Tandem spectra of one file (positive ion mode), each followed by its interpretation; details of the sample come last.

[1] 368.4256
strong (>30%): 368.425 [precursor]
medium (5-30%): 136.111 156.175 [C10H22N+] 254.287 256.300 [C17H38N+]
Assignment: Likely formula C25H54N ([M]+, ion C25H54N+). Likely class: Organonitrogen compounds. This scan alone may not settle the call. Retention 407 s.
Candidates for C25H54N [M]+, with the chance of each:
  methyltrioctylammonium, CCCCCCCC[N+](C)(CCCCCCCC)CCCCCCCC: 0.49
  methyl-tris(2-methylheptyl)azanium, CCCCCC(C)C[N+](C)(CC(C)CCCCC)CC(C)CCCCC: 0.04
  not listed: 0.47

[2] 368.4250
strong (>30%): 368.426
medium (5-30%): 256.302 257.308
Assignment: Composition C25H54N+; not identified further. This scan alone may not settle the call. Retention 409 s.

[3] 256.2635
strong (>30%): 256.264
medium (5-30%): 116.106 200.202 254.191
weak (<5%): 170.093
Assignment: Likely formula C16H33NO ([M+H]+, ion C16H34NO+). Retention 429 s.

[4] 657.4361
strong (>30%): 267.123 [C14H19O5+] 323.186 [C18H27O5+]
medium (5-30%): 149.060 [C9H9O2+] 163.112 [C11H15O+] 219.174 [C15H23O+] 268.127 324.189 379.248 [C22H35O5+] 415.175 [C23H27O7+] 416.179 433.185 [C23H29O8+] 471.238 [C27H35O7+] 472.242 527.299 [C31H43O7+] 528.300
weak (<5%): 101.061 107.050 [C7H7O+] 161.082 205.123 220.179
Assignment: Tentatively CC(C)(C)c1cc(CCC(=O)OCC(CO)(CO)COC(=O)CCc2cc(C(C)(C)C)c(O)c(C(C)(C)C)c2)cc(C(C)(C)C)c1O (C39H60O8, [M+H]+). Likely class: Benzene and substituted derivatives. Retention 440 s.
Candidates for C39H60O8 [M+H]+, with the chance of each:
  CC(C)(C)c1cc(CCC(=O)OCC(CO)(CO)COC(=O)CCc2cc(C(C)(C)C)c(O)c(C(C)(C)C)c2)cc(C(C)(C)C)c1O: 0.65
  CC(C)(C)c1cc(CCC(=O)OCC(C)(COC(=O)CCc2cc(C(C)(C)C)c(O)c(C(C)(C)C)c2)C(O)O)cc(C(C)(C)C)c1O: 0.07
  not listed: 0.28

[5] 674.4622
strong (>30%): 267.123 [C14H19O5+] 323.186 [C18H27O5+] 415.174
medium (5-30%): 149.060 [C9H9O2+] 163.113 [C11H15O+] 205.124 219.174 [C15H23O+] 220.180 268.127 269.129 285.131 [C14H21O6+] 324.191 325.194 379.249 [C22H35O5+] 433.187 [C23H29O8+] 471.236 472.239 489.249 [C27H37O8+] 490.252 527.298 528.302 639.417
Assignment: Likely CC(C)(C)c1cc(CCC(=O)OCC(CO)(CO)COC(=O)CCc2cc(C(C)(C)C)c(O)c(C(C)(C)C)c2)cc(C(C)(C)C)c1O (C39H60O8, [M+NH4]+). Retention 440 s.
Candidates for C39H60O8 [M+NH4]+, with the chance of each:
  CC(C)(C)c1cc(CCC(=O)OCC(CO)(CO)COC(=O)CCc2cc(C(C)(C)C)c(O)c(C(C)(C)C)c2)cc(C(C)(C)C)c1O: 0.78
  not listed: 0.22

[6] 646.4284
strong (>30%): 586.408 [C33H57NNaO6+ loss of C2H4O2] 646.426 [precursor]
medium (5-30%): 207.140 216.138 [C14H18NO+] 223.097 [C12H15O4+] 234.148 244.134 [C15H18NO2+] 260.124 [C13H19NNaO3+] 262.145 [C15H20NO3+] 263.144 [C19H19O+] 278.136 [C13H21NNaO4+] 280.154 [C15H22NO4+] 414.261 [C23H37NNaO4+] 472.263 [C25H39NNaO6+] 474.281 [C25H41NNaO6+] 475.286 527.395 532.284 [C27H43NNaO8+] 534.307 [C27H45NNaO8+] 535.307 587.410 644.413
Assignment: Likely formula C35H61NO8 ([M+Na]+, ion C35H61NNaO8+). This scan alone may not settle the call. Retention 498 s.

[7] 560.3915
strong (>30%): 558.375 560.391 [precursor]
medium (5-30%): 190.122 [C12H16NO+] 197.080 [C10H13O4+] 208.134 [C12H18NO2+] 236.128 [C13H18NO3+] 254.139 [C13H20NO4+] 305.171 [C16H26NaO4+] 334.125 [C15H21NNaO6+] 388.245 [C21H35NNaO4+] 446.251 [C23H37NNaO6+] 448.264 [C23H39NNaO6+] 500.370 [C29H51NNaO4+ loss of C2H4O2] 501.373
weak (<5%): 180.137 216.102 [C13H14NO2+] 234.111 255.142 276.120 [C13H19NNaO4+] 335.130 389.251 447.254
Assignment: Likely formula C31H55NO6 ([M+Na]+, ion C31H55NNaO6+). Retention 500 s.

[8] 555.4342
strong (>30%): 190.124 [C12H16NO+] 234.113 [C13H16NO3+] 236.128 [C13H18NO3+] 254.139 [C13H20NO4+] 446.251
medium (5-30%): 148.115 163.110 181.123 [C11H17O2+] 197.080 [C10H13O4+] 206.118 [C12H16NO2+] 208.134 [C12H18NO2+] 209.139 218.116 [C13H16NO2+] 235.116 237.131 252.124 [C13H18NO4+] 255.142 274.106 334.126 386.230 498.355 500.367
Assignment: Likely formula C31H55NO6 ([M+NH4]+, ion C31H59N2O6+). This ion alone may not settle the call. Retention 500 s.

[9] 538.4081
strong (>30%): 236.128 [C13H18NO3+] 254.139 [C13H20NO4+]
medium (5-30%): 162.130 163.113 [C11H15O+] 190.121 [C12H16NO+] 191.126 208.132 [C12H18NO2+] 209.119 [C12H17O3+] 218.115 234.113 [C13H16NO3+] 237.131 255.143
weak (<5%): 147.115 180.139 181.123 [C11H17O2+] 191.108 238.136
Assignment: Ion formula probably C31H56NO6+. Retention 503 s.

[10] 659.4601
strong (>30%): 659.459 [precursor]
medium (5-30%): 223.144 224.130 [C12H18NO3+] 269.149 306.205 331.201 333.144 334.128 353.206 354.215 417.273 418.274 463.277 465.328 487.318 [C26H44N2NaO5+] 547.335 [C28H48N2NaO7+] 548.336 577.457 599.434 600.446
weak (<5%): 139.125 381.274
Assignment: Likely formula C36H64N2O7 ([M+Na]+, ion C36H64N2NaO7+). Retention 504 s.

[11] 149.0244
strong (>30%): 121.029 [C7H5O2+ loss of CO] 149.024 [precursor]
medium (5-30%): 93.037 122.034 135.103
Assignment: Ion formula probably C8H5O3+. This scan alone may not settle the call. Retention 507 s.

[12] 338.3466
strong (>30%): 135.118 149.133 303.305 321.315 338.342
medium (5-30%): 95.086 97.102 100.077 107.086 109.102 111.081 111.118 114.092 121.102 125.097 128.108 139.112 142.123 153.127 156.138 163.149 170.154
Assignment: Small ions: 135.118 C10H15+, 128.108 C7H14NO+, 121.102 C9H13+, 114.092 C6H12NO+, 111.118 C8H15+, 109.102 C8H13+, 107.086 C8H11+, 100.077 C5H10NO+, 97.102 C7H13+, 95.086 C7H11+. Retention 516 s.

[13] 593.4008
strong (>30%): 213.076 [C10H13O5+] 591.386 593.400 [precursor]
medium (5-30%): 149.061 [C9H9O2+] 167.073 195.066 [C10H11O4+] 211.060 [C10H11O5+] 214.081 269.137 421.256 [C22H38NaO6+] 479.258 [C24H40NaO8+] 481.277 [C24H42NaO8+] 533.382 [C30H54NaO6+ loss of C2H4O2] 534.381
weak (<5%): 121.068 153.053 [C6H10NaO3+] 185.080 270.143 478.333 480.267 482.272 531.362 [C30H52NaO6+ loss of C2H6O2]
Assignment: Tentatively tris(2-ethylhexyl) 2-acetyloxypropane-1,2,3-tricarboxylate, CCCCC(CC)COC(=O)CC(CC(=O)OCC(CC)CCCC)(OC(C)=O)C(=O)OCC(CC)CCCC (C32H58O8, [M+Na]+). Likely class: Carboxylic acids and derivatives. Retention 524 s.
Candidates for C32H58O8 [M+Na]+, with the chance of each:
  tris(2-ethylhexyl) 2-acetyloxypropane-1,2,3-tricarboxylate, CCCCC(CC)COC(=O)CC(CC(=O)OCC(CC)CCCC)(OC(C)=O)C(=O)OCC(CC)CCCC: 0.57
  CC(=O)OC(CC(=O)OCCCCCC(C)C)(CC(=O)OCCCCCC(C)C)C(=O)OCCCCCC(C)C: 0.06
  not listed: 0.37

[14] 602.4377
strong (>30%): 490.315 [C26H45NNaO6+] 602.439 [precursor]
medium (5-30%): 376.171 [C18H27NNaO6+] 378.187 [C18H29NNaO6+] 488.298 [C26H43NNaO6+] 489.301 491.313 600.422
weak (<5%): 227.098 379.199 492.320
Assignment: Ion formula probably C34H61NNaO6+. This scan alone may not settle the call. Retention 533 s.

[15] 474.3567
strong (>30%): 288.231 [C19H30NO+] 362.232 [C21H32NO4+]
medium (5-30%): 160.112 [C11H14N+] 206.118 [C12H16NO2+] 250.105 [C13H16NO4+] 316.230 344.222 [C21H30NO3+] 363.236 364.239 472.364 474.357 [precursor]
weak (<5%): 317.229
Assignment: Ion formula probably C29H48NO4+. Retention 533 s.

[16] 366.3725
strong (>30%): 284.294 [C18H38NO+ loss of C6H10] 366.373 [precursor]
medium (5-30%): 285.298
Assignment: Tentatively N-cyclohexyloctadecanamide, CCCCCCCCCCCCCCCCCC(=O)NC1CCCCC1 or a related isomer (C24H47NO, [M+H]+). Retention 536 s.
Candidates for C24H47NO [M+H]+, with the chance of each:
  N-cyclohexyloctadecanamide, CCCCCCCCCCCCCCCCCC(=O)NC1CCCCC1: 0.66
  not listed: 0.34

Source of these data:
Organism: Capsicum annuum
MS platform: maXis
Run details: material: stem; method: maXis QTOF, C18, positive mode
Project: 3D Nightshade MaXis
Keywords: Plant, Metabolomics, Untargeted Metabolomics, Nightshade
